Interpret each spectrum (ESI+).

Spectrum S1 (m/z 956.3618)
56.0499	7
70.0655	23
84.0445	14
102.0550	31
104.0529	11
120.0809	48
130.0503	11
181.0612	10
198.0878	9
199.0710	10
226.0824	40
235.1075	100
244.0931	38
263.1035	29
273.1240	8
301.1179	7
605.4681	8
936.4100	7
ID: By mass alone: 130.0503 C5H8NO3+, 120.0809 C8H10N+, 102.0550 C4H8NO2+, 84.0445 C4H6NO+, 70.0655 C4H8N+, 56.0499 C3H6N+. Commonly read as 120.0809 (phenylalanine immonium), 70.0655 (proline immonium), though other structures fit. RT 158 s.

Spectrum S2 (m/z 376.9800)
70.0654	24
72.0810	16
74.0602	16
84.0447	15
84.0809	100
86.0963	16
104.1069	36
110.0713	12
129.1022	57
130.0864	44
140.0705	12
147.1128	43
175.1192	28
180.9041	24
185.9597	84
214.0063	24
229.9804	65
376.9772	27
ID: By mass alone: 147.1128 C6H15N2O2+, 140.0705 C7H10NO2+, 130.0864 C6H12NO2+, 110.0713 C5H8N3+, 104.1069 C5H14NO+, 86.0963 C5H12N+, 84.0809 C5H10N+, 84.0447 C4H6NO+, 74.0602 C3H8NO+, 72.0810 C4H10N+, 70.0654 C4H8N+. Commonly read as 104.1069 (choline), 86.0963 (leucine or isoleucine immonium), 84.0809 (lysine or pipecolate immonium), though other structures fit. RT 15 s.

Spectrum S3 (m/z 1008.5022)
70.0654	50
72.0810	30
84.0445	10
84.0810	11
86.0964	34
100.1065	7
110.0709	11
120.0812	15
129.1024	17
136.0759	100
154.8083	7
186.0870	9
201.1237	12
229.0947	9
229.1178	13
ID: Likely formula C22H33N5O8 ([2M+NH4]+, ion C44H70N11O16+). Another ion of the same compound would help confirm this. Confidence 0.79. RT 179 s.
Peak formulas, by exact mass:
- m/z 70.0654 C4H8N+
- m/z 72.0810 C4H10N+
- m/z 84.0445 C4H6NO+
- m/z 84.0810 C5H10N+
- m/z 86.0964 C5H12N+
- m/z 110.0709 C5H8N3+
- m/z 120.0812 C8H10N+
- m/z 136.0759 C8H10NO+
- m/z 186.0870 C7H12N3O3+
- m/z 201.1237 C9H17N2O3+
- m/z 229.0947 C9H9N8+
- m/z 229.1178 C10H17N2O4+

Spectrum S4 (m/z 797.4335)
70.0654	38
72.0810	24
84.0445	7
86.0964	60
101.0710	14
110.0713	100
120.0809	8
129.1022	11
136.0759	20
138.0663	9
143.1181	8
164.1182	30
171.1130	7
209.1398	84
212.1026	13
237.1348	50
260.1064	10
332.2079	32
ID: By mass alone: 171.1130 C8H15N2O2+, 164.1182 C9H14N3+, 143.1181 C7H15N2O+, 138.0663 C6H8N3O+, 136.0759 C8H10NO+, 120.0809 C8H10N+, 110.0713 C5H8N3+, 101.0710 C4H9N2O+, 86.0964 C5H12N+, 84.0445 C4H6NO+, 72.0810 C4H10N+, 70.0654 C4H8N+. Commonly read as 136.0759 (tyrosine immonium), 110.0713 (histidine immonium), 86.0964 (leucine or isoleucine immonium), though other structures fit. RT 177 s.

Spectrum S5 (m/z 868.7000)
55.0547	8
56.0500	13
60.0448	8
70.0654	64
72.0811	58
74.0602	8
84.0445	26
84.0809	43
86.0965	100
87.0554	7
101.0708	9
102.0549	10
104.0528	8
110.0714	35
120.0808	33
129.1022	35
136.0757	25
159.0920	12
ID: By mass alone: 159.0920 C10H11N2+, 136.0757 C8H10NO+, 120.0808 C8H10N+, 110.0714 C5H8N3+, 102.0549 C4H8NO2+, 101.0708 C4H9N2O+, 87.0554 C3H7N2O+, 86.0965 C5H12N+, 84.0809 C5H10N+, 84.0445 C4H6NO+, 74.0602 C3H8NO+, 72.0811 C4H10N+, 70.0654 C4H8N+, 60.0448 C2H6NO+, 56.0500 C3H6N+, 55.0547 C4H7+. Commonly read as 136.0757 (tyrosine immonium), 120.0808 (phenylalanine immonium), 110.0714 (histidine immonium), though other structures fit. RT 292 s.

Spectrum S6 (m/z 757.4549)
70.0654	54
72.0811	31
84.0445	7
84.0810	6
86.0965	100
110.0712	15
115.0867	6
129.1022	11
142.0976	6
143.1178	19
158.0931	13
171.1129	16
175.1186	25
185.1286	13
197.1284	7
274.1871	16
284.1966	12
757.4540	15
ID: Best ion formula, uncertain: C33H61N10O10+. Another ion of the same compound would help confirm this. Confidence 0.65. RT 155 s.
Peak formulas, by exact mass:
- m/z 70.0654 C4H8N+
- m/z 72.0811 C4H10N+
- m/z 84.0445 C4H6NO+
- m/z 84.0810 C5H10N+
- m/z 86.0965 C5H12N+
- m/z 110.0712 C5H8N3+
- m/z 115.0867 C5H11N2O+
- m/z 142.0976 C6H12N3O+
- m/z 143.1178 C7H15N2O+
- m/z 158.0931 C6H12N3O2+
- m/z 171.1129 C8H15N2O2+
- m/z 175.1186 C6H15N4O2+
- m/z 185.1286 C9H17N2O2+
- m/z 197.1284 C10H17N2O2+
- m/z 274.1871 C11H24N5O3+
- m/z 284.1966 C14H26N3O3+
- m/z 757.4540 C33H61N10O10+ precursor

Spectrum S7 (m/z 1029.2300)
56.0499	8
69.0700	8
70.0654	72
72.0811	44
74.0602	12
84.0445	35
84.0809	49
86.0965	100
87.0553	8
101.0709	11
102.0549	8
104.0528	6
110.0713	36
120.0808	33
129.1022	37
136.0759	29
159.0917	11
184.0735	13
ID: By mass alone: 159.0917 C10H11N2+, 136.0759 C8H10NO+, 120.0808 C8H10N+, 110.0713 C5H8N3+, 102.0549 C4H8NO2+, 101.0709 C4H9N2O+, 87.0553 C3H7N2O+, 86.0965 C5H12N+, 84.0809 C5H10N+, 84.0445 C4H6NO+, 74.0602 C3H8NO+, 72.0811 C4H10N+, 70.0654 C4H8N+, 69.0700 C5H9+, 56.0499 C3H6N+. Commonly read as 136.0759 (tyrosine immonium), 120.0808 (phenylalanine immonium), 110.0713 (histidine immonium), though other structures fit. RT 278 s.

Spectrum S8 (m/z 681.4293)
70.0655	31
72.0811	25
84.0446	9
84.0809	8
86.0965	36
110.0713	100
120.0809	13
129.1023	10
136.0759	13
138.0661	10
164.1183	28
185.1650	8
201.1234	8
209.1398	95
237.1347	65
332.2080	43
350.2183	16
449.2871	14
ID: Likely formula C32H56N8O8 ([M+H]+, ion C32H57N8O8+). Confidence 0.81. RT 180 s.
Peak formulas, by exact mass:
- m/z 70.0655 C4H8N+
- m/z 72.0811 C4H10N+
- m/z 84.0446 C4H6NO+
- m/z 84.0809 C5H10N+
- m/z 86.0965 C5H12N+
- m/z 110.0713 C5H8N3+
- m/z 120.0809 C8H10N+
- m/z 136.0759 C8H10NO+
- m/z 138.0661 C6H8N3O+
- m/z 164.1183 C9H14N3+
- m/z 185.1650 C10H21N2O+
- m/z 201.1234 C9H17N2O3+
- m/z 209.1398 C10H17N4O+
- m/z 237.1347 C11H17N4O2+

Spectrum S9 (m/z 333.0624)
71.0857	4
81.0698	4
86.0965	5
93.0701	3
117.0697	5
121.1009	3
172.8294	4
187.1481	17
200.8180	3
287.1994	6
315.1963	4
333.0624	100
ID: Composition C12H14N4NaO4S+; not identified further. Another ion of the same compound would help confirm this. RT 244 s.

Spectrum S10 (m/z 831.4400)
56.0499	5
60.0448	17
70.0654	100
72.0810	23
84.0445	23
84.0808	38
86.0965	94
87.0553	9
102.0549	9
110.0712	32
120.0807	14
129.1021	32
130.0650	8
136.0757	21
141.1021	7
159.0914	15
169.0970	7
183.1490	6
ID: By mass alone: 169.0970 C8H13N2O2+, 159.0914 C10H11N2+, 141.1021 C7H13N2O+, 136.0757 C8H10NO+, 130.0650 C9H8N+, 120.0807 C8H10N+, 110.0712 C5H8N3+, 102.0549 C4H8NO2+, 87.0553 C3H7N2O+, 86.0965 C5H12N+, 84.0808 C5H10N+, 84.0445 C4H6NO+, 72.0810 C4H10N+, 70.0654 C4H8N+, 60.0448 C2H6NO+, 56.0499 C3H6N+. Commonly read as 136.0757 (tyrosine immonium), 110.0712 (histidine immonium), 86.0965 (leucine or isoleucine immonium), though other structures fit. RT 269 s.

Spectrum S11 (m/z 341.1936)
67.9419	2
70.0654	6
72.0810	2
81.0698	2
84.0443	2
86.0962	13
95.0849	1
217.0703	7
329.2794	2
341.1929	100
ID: By mass alone: 95.0849 C7H11+, 86.0962 C5H12N+, 84.0443 C4H6NO+, 81.0698 C6H9+, 72.0810 C4H10N+, 70.0654 C4H8N+. Commonly read as 86.0962 (leucine or isoleucine immonium), 70.0654 (proline immonium), though other structures fit. RT 220 s.

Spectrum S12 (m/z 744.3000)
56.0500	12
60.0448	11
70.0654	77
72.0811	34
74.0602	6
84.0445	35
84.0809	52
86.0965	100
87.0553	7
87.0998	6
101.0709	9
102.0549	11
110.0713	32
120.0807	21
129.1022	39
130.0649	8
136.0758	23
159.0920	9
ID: By mass alone: 159.0920 C10H11N2+, 136.0758 C8H10NO+, 130.0649 C9H8N+, 120.0807 C8H10N+, 110.0713 C5H8N3+, 102.0549 C4H8NO2+, 101.0709 C4H9N2O+, 87.0553 C3H7N2O+, 86.0965 C5H12N+, 84.0809 C5H10N+, 84.0445 C4H6NO+, 74.0602 C3H8NO+, 72.0811 C4H10N+, 70.0654 C4H8N+, 60.0448 C2H6NO+, 56.0500 C3H6N+. Commonly read as 136.0758 (tyrosine immonium), 120.0807 (phenylalanine immonium), 110.0713 (histidine immonium), though other structures fit. RT 275 s.

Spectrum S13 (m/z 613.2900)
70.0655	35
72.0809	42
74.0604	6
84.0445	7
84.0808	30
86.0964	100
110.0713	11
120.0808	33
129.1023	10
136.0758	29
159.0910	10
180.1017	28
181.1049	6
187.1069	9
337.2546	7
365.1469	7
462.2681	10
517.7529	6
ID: By mass alone: 136.0758 C8H10NO+, 120.0808 C8H10N+, 110.0713 C5H8N3+, 86.0964 C5H12N+, 84.0808 C5H10N+, 84.0445 C4H6NO+, 74.0604 C3H8NO+, 72.0809 C4H10N+, 70.0655 C4H8N+. Commonly read as 136.0758 (tyrosine immonium), 120.0808 (phenylalanine immonium), 86.0964 (leucine or isoleucine immonium), though other structures fit. RT 254 s.

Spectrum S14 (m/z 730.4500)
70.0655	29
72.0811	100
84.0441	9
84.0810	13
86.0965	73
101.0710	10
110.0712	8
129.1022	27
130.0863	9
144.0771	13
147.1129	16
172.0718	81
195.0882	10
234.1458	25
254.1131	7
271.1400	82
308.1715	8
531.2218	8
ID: By mass alone: 172.0718 C6H10N3O3+, 147.1129 C6H15N2O2+, 130.0863 C6H12NO2+, 110.0712 C5H8N3+, 101.0710 C4H9N2O+, 86.0965 C5H12N+, 84.0810 C5H10N+, 84.0441 C4H6NO+, 72.0811 C4H10N+, 70.0655 C4H8N+. Commonly read as 86.0965 (leucine or isoleucine immonium), 70.0655 (proline immonium), though other structures fit. RT 124 s.

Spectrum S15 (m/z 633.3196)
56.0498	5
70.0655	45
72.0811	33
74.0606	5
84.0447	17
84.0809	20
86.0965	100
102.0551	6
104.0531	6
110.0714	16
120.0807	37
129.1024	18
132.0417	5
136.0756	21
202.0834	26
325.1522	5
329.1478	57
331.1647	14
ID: By mass alone: 136.0756 C8H10NO+, 120.0807 C8H10N+, 110.0714 C5H8N3+, 102.0551 C4H8NO2+, 86.0965 C5H12N+, 84.0809 C5H10N+, 84.0447 C4H6NO+, 74.0606 C3H8NO+, 72.0811 C4H10N+, 70.0655 C4H8N+. Commonly read as 136.0756 (tyrosine immonium), 120.0807 (phenylalanine immonium), 110.0714 (histidine immonium), though other structures fit. RT 253 s.

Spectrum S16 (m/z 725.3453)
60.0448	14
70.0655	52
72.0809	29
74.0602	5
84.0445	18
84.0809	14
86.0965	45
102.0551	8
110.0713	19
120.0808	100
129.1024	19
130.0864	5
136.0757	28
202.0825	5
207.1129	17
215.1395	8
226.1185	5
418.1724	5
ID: Best ion formula, uncertain: C31H49N8O12+. Another ion of the same compound would help confirm this. Confidence 0.73. RT 165 s.
Peak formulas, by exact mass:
- m/z 60.0448 C2H6NO+
- m/z 70.0655 C4H8N+
- m/z 72.0809 C4H10N+
- m/z 74.0602 C3H8NO+
- m/z 84.0445 C4H6NO+
- m/z 84.0809 C5H10N+
- m/z 86.0965 C5H12N+
- m/z 102.0551 C4H8NO2+
- m/z 110.0713 C5H8N3+
- m/z 120.0808 C8H10N+
- m/z 130.0864 C6H12NO2+
- m/z 136.0757 C8H10NO+
- m/z 202.0825 C7H12N3O4+
- m/z 207.1129 C11H15N2O2+
- m/z 215.1395 C10H19N2O3+
- m/z 226.1185 C10H16N3O3+

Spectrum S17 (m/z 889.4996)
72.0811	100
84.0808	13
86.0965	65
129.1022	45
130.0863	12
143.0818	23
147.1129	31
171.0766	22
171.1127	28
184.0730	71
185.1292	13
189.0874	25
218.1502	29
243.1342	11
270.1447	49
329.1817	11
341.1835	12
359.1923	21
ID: By mass alone: 171.1127 C8H15N2O2+, 171.0766 C7H11N2O3+, 147.1129 C6H15N2O2+, 143.0818 C6H11N2O2+, 130.0863 C6H12NO2+, 86.0965 C5H12N+, 84.0808 C5H10N+, 72.0811 C4H10N+. RT 135 s.

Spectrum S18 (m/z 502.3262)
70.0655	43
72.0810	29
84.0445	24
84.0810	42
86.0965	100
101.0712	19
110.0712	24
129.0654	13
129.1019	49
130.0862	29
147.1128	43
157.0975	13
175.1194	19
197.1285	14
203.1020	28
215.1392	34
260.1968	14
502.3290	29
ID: Formula candidates: C28H44N3O5+ 0.50. The first would be C28H43N3O5 as [M+H]+. Under C28H44N3O5+: fragments: 260.1968 C12H26N3O3+, 215.1392 C10H19N2O3+, 203.1020 C8H15N2O4+, 197.1285 C10H17N2O2+, 157.0975 C7H13N2O2+, 147.1128 C6H15N2O2+, 130.0862 C6H12NO2+, 129.0654 C5H9N2O2+, 110.0712 C5H8N3+, 101.0712 C4H9N2O+, 86.0965 C5H12N+, 84.0810 C5H10N+, 84.0445 C4H6NO+, 72.0810 C4H10N+, 70.0655 C4H8N+. RT 43 s.

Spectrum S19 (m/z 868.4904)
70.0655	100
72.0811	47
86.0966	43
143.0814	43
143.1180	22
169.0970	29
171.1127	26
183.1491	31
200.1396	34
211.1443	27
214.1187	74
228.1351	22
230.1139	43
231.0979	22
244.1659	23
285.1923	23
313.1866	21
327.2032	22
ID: By mass alone: 171.1127 C8H15N2O2+, 169.0970 C8H13N2O2+, 143.1180 C7H15N2O+, 143.0814 C6H11N2O2+, 86.0966 C5H12N+, 72.0811 C4H10N+, 70.0655 C4H8N+. Commonly read as 86.0966 (leucine or isoleucine immonium), 70.0655 (proline immonium), though other structures fit. RT 164 s.

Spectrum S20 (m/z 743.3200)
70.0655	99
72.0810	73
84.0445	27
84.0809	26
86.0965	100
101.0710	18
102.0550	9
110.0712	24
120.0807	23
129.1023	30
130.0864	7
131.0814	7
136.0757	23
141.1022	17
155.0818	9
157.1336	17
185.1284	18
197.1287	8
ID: Formula candidates: C29H51N4O18+ 0.10. By mass alone: 157.1336 C8H17N2O+, 155.0818 C7H11N2O2+, 141.1022 C7H13N2O+, 136.0757 C8H10NO+, 131.0814 C5H11N2O2+, 130.0864 C6H12NO2+, 120.0807 C8H10N+, 110.0712 C5H8N3+, 102.0550 C4H8NO2+, 101.0710 C4H9N2O+, 86.0965 C5H12N+, 84.0809 C5H10N+, 84.0445 C4H6NO+, 72.0810 C4H10N+, 70.0655 C4H8N+. Commonly read as 136.0757 (tyrosine immonium), 120.0807 (phenylalanine immonium), 110.0712 (histidine immonium), though other structures fit. RT 173 s.

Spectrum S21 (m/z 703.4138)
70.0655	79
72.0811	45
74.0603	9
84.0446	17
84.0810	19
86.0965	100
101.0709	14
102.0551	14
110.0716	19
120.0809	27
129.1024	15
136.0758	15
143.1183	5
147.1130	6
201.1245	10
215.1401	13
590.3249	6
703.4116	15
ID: Likely formula C32H56N8O8 ([M+Na]+, ion C32H56N8NaO8+). Another ion of the same compound would help confirm this. Confidence 0.71. RT 181 s.
Peak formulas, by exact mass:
- m/z 70.0655 C4H8N+
- m/z 72.0811 C4H10N+
- m/z 74.0603 C3H8NO+
- m/z 84.0446 C4H6NO+
- m/z 84.0810 C5H10N+
- m/z 86.0965 C5H12N+
- m/z 101.0709 C4H9N2O+
- m/z 102.0551 C4H8NO2+
- m/z 110.0716 C5H8N3+
- m/z 120.0809 C8H10N+
- m/z 136.0758 C8H10NO+
- m/z 143.1183 C7H15N2O+
- m/z 147.1130 C6H15N2O2+
- m/z 201.1245 C12H18NaO+
- m/z 215.1401 C13H20NaO+
- m/z 590.3249 C26H45N7NaO7+
- m/z 703.4116 C32H56N8NaO8+ precursor

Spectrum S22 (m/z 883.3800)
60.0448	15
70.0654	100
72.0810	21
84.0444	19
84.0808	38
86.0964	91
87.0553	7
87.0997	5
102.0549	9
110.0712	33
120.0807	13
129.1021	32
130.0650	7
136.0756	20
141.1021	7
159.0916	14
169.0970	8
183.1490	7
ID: By mass alone: 169.0970 C8H13N2O2+, 159.0916 C10H11N2+, 141.1021 C7H13N2O+, 136.0756 C8H10NO+, 130.0650 C9H8N+, 120.0807 C8H10N+, 110.0712 C5H8N3+, 102.0549 C4H8NO2+, 87.0553 C3H7N2O+, 86.0964 C5H12N+, 84.0808 C5H10N+, 84.0444 C4H6NO+, 72.0810 C4H10N+, 70.0654 C4H8N+, 60.0448 C2H6NO+. Commonly read as 136.0756 (tyrosine immonium), 110.0712 (histidine immonium), 86.0964 (leucine or isoleucine immonium), though other structures fit. RT 263 s.

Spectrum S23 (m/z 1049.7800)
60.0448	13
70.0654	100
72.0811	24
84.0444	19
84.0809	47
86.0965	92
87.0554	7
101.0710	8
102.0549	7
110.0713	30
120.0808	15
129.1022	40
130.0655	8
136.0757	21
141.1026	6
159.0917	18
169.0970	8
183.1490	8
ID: By mass alone: 169.0970 C8H13N2O2+, 159.0917 C10H11N2+, 141.1026 C7H13N2O+, 136.0757 C8H10NO+, 130.0655 C9H8N+, 120.0808 C8H10N+, 110.0713 C5H8N3+, 102.0549 C4H8NO2+, 101.0710 C4H9N2O+, 87.0554 C3H7N2O+, 86.0965 C5H12N+, 84.0809 C5H10N+, 84.0444 C4H6NO+, 72.0811 C4H10N+, 70.0654 C4H8N+, 60.0448 C2H6NO+. Commonly read as 159.0917 (tryptophan immonium), 136.0757 (tyrosine immonium), 120.0808 (phenylalanine immonium), though other structures fit. RT 267 s.

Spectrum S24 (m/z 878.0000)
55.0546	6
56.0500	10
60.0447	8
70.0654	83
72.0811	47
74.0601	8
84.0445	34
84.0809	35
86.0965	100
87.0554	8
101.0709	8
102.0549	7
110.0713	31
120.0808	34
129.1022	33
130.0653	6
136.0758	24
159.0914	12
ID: By mass alone: 159.0914 C10H11N2+, 136.0758 C8H10NO+, 130.0653 C9H8N+, 120.0808 C8H10N+, 110.0713 C5H8N3+, 102.0549 C4H8NO2+, 101.0709 C4H9N2O+, 87.0554 C3H7N2O+, 86.0965 C5H12N+, 84.0809 C5H10N+, 84.0445 C4H6NO+, 74.0601 C3H8NO+, 72.0811 C4H10N+, 70.0654 C4H8N+, 60.0447 C2H6NO+, 56.0500 C3H6N+, 55.0546 C4H7+. Commonly read as 136.0758 (tyrosine immonium), 120.0808 (phenylalanine immonium), 110.0713 (histidine immonium), though other structures fit. RT 288 s.

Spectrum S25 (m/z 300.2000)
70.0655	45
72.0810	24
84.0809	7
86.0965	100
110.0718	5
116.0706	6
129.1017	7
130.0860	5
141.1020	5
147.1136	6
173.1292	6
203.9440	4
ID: By mass alone: 116.0706 C5H10NO2+, 86.0965 C5H12N+, 84.0809 C5H10N+, 72.0810 C4H10N+, 70.0655 C4H8N+. Commonly read as 86.0965 (leucine or isoleucine immonium), 70.0655 (proline immonium), though other structures fit. RT 95 s.

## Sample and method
Sample origin: Mus musculus
Instrument: Q Exactive
Sample: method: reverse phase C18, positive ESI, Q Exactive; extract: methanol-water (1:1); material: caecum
Study: ABX 3D Mouse Plates 1-16
